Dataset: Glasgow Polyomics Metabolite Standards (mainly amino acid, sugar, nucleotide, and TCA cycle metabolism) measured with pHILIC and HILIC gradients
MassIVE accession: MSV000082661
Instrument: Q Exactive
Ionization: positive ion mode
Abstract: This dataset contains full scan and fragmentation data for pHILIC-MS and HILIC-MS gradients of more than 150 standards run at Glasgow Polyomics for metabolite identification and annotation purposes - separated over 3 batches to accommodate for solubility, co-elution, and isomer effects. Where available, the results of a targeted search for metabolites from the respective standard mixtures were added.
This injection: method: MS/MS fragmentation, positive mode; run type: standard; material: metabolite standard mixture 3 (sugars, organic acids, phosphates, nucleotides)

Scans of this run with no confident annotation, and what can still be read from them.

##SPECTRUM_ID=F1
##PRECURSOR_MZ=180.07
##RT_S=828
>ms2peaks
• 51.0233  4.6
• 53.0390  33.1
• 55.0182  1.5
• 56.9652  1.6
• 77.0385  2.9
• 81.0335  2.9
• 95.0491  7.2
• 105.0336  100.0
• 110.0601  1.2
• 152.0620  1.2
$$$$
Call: No confident match or formula.

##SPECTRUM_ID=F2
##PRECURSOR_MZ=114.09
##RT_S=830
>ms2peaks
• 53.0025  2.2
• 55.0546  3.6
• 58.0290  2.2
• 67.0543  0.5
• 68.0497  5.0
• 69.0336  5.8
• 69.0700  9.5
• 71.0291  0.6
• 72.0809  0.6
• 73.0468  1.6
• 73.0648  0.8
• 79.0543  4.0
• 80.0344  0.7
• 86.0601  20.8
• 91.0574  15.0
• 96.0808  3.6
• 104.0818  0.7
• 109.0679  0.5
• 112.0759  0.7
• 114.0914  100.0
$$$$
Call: Fragments with one fitting formula: 96.0808 C6H10N+, 86.0601 C4H8NO+, 69.0700 C5H9+, 69.0336 C4H5O+, 68.0497 C4H6N+, 58.0290 C2H4NO+, 55.0546 C4H7+.

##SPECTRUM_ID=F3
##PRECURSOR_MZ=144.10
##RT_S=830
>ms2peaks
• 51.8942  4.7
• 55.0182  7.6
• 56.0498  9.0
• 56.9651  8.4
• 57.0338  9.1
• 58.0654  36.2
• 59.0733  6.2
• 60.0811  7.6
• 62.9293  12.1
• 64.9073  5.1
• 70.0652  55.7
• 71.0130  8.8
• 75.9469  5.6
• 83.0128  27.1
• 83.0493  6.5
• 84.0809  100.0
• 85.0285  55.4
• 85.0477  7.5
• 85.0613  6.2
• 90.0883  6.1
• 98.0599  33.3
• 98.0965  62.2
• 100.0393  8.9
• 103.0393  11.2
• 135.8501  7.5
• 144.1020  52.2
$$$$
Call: Fragments with one fitting formula: 100.0393 C4H6NO2+, 98.0965 C6H12N+, 98.0599 C5H8NO+, 85.0285 C4H5O2+, 70.0652 C4H8N+, 60.0811 C3H10N+.

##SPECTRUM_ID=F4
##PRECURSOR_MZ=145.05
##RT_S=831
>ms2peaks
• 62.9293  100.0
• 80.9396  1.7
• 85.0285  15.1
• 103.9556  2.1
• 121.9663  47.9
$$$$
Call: Fragments with one fitting formula: 85.0285 C4H5O2+.

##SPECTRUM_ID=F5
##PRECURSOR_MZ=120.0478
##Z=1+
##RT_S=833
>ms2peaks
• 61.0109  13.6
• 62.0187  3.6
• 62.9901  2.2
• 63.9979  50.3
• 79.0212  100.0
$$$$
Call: Unassigned.

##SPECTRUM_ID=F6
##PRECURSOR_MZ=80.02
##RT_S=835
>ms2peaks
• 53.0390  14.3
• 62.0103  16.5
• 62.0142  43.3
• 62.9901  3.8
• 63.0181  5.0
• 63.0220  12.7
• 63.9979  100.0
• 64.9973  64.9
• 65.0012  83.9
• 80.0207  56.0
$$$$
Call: No confident match or formula.

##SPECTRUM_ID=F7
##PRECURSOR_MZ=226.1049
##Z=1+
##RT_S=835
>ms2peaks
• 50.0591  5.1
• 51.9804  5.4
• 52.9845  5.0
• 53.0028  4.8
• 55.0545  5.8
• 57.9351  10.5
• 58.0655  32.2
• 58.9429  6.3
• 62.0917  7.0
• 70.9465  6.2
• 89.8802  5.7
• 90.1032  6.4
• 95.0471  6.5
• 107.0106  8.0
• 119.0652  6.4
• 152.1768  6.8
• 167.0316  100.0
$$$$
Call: Fragments with one fitting formula: 58.0655 C3H8N+, 55.0545 C4H7+.

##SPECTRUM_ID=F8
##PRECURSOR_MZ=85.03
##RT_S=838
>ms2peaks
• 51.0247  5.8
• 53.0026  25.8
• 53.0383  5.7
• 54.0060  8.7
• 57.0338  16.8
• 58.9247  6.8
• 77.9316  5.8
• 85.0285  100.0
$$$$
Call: Fragments with one fitting formula: 57.0338 C3H5O+, 53.0383 C4H5+.
